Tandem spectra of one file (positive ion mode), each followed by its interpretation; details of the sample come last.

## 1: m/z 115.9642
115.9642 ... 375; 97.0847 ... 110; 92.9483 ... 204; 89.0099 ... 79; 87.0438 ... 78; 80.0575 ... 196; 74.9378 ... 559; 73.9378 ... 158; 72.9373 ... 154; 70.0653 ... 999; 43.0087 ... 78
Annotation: Reads as inorganic or metal-containing ion. This scan alone may not settle the call. (p = 0.78) The spectrum may be mixed. It comes off at 2.7 min. Collision energy 30.

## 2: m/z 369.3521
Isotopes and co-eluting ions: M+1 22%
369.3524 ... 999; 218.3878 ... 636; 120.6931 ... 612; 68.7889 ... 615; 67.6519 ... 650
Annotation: The ion is C27H45+. This scan alone may not settle the call. Some main peaks are unassigned, so the spectrum may be mixed. It comes off at 2.7 min. Collision energy 30.

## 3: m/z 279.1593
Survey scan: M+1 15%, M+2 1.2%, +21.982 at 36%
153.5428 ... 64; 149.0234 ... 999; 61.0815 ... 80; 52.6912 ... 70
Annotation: Likely formula C16H22O4 ([M+H]+, ion C16H23O4+). Class: Benzene and substituted derivatives. This scan alone may not settle the call. (p = 0.89). It comes off at 2.7 min. Collision energy 30.
Fragment ions: 149.0234 C8H5O3+
Ranked candidates for C16H22O4 [M+H]+: Dibutyl phthalate, CCCCOC(=O)c1ccccc1C(=O)OCCCC 30%; Octyl hydrogen phthalate, CCCCCCCCOC(=O)c1ccccc1C(=O)O 3%; Diisobutyl phthalate, CC(C)COC(=O)c1ccccc1C(=O)OCC(C)C 3%; none of these 64%

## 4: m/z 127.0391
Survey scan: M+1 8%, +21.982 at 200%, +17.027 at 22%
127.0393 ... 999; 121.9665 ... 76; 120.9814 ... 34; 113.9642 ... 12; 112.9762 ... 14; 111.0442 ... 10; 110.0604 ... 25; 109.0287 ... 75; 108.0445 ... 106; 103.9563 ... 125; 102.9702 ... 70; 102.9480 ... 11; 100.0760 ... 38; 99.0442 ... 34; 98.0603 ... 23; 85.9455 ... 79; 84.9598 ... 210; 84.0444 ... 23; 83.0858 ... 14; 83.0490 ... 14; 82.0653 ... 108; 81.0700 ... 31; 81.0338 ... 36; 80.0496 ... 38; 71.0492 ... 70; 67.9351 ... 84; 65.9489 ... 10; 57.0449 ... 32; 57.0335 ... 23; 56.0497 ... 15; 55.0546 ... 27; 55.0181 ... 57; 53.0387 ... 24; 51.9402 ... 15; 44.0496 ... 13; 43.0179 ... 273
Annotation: The ion is C6H7O3+. It comes off at 2.7 min. Collision energy 30.

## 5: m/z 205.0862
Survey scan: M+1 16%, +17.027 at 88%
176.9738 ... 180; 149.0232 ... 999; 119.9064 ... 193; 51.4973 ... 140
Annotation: The ion is C12H13O3+. (p = 0.95). It comes off at 2.7 min. Collision energy 30.
Fragment ions: 149.0232 C8H5O3+ (C4H8 lost)
Ranked candidates for C12H14O4 [M+H-H2O]+: Monobutyl phthalate, CCCCOC(=O)c1ccccc1C(=O)O 18%; none of these 82%

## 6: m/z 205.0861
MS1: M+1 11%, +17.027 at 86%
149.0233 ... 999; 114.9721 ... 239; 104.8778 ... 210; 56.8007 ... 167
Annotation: The ion is C12H13O3+. (p = 0.95). It comes off at 2.7 min. Collision energy 30.
Fragment ions: 149.0233 C8H5O3+ (C4H8 lost)
Ranked candidates for C12H14O4 [M+H-H2O]+: Monobutyl phthalate, CCCCOC(=O)c1ccccc1C(=O)O 14%; none of these 86%

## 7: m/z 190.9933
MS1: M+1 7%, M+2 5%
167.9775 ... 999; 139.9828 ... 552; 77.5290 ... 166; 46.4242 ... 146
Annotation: Reads as inorganic or metal-containing ion. This scan alone may not settle the call. (p = 0.78). It comes off at 2.7 min. Collision energy 30.

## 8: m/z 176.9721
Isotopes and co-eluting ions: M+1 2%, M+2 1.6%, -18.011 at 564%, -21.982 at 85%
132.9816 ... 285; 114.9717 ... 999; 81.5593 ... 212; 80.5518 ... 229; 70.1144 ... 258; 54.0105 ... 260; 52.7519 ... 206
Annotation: Reads as inorganic or metal-containing ion. This scan alone may not settle the call. (p = 0.78). It comes off at 2.7 min. Collision energy 30.

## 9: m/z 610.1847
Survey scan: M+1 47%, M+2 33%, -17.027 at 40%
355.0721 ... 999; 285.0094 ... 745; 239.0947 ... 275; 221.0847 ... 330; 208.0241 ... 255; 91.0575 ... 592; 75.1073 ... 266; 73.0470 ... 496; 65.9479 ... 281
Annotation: Reads as siloxane background ion. (p = 0.95). It comes off at 2.7 min. Collision energy 30.

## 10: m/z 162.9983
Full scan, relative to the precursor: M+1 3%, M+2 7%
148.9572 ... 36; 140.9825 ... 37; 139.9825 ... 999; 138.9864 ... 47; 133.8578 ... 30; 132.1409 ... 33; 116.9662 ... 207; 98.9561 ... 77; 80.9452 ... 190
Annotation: Reads as inorganic or metal-containing ion. (p = 0.80). It comes off at 2.7 min. Collision energy 30.

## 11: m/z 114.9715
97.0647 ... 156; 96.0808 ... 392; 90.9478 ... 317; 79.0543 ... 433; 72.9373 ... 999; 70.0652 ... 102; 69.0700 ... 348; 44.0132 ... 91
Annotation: Reads as inorganic or metal-containing ion. This scan alone may not settle the call. (p = 0.78) The spectrum may be mixed. It comes off at 2.7 min. Collision energy 30.

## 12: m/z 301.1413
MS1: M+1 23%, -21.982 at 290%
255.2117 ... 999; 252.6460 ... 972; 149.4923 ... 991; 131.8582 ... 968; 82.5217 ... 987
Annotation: The ion is C16H22NaO4+. Another ion of the same compound would help confirm this. Some main peaks are unassigned, so the spectrum may be mixed. It comes off at 2.7 min. Collision energy 30.

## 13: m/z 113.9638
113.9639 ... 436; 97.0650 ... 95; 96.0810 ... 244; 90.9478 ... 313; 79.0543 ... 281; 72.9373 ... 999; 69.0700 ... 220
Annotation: Probably not a sample metabolite as such: iron adduct ion, FeC2H4NO+. (p = 0.97) The spectrum may be mixed. It comes off at 2.7 min. Collision energy 30.

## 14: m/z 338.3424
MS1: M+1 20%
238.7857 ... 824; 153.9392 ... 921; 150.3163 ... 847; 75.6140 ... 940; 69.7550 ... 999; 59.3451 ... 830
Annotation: Ion formula probably C22H44NO+. This scan alone may not settle the call. Some main peaks are unassigned, so the spectrum may be mixed. It comes off at 2.8 min. Collision energy 30.

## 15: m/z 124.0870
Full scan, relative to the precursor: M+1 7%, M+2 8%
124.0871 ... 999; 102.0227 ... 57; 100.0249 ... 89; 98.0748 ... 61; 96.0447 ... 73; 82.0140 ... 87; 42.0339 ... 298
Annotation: Ion formula probably C6H10N3+. It comes off at 2.7 min. Collision energy 30.

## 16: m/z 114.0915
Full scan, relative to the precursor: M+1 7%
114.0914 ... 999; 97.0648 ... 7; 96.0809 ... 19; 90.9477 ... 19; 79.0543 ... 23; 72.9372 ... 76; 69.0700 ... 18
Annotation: Likely formula C6H11NO ([M+H]+, ion C6H12NO+). It comes off at 2.7 min. Collision energy 30.

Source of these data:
Species: Thermus thermophilus
Instrument: Thermo Orbitrap Exploris 120
Group: thermophile
Material: sterilized milk culture
Treatment: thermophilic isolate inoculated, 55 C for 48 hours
Strain: isolate AR1
Method: positive ion mode
Run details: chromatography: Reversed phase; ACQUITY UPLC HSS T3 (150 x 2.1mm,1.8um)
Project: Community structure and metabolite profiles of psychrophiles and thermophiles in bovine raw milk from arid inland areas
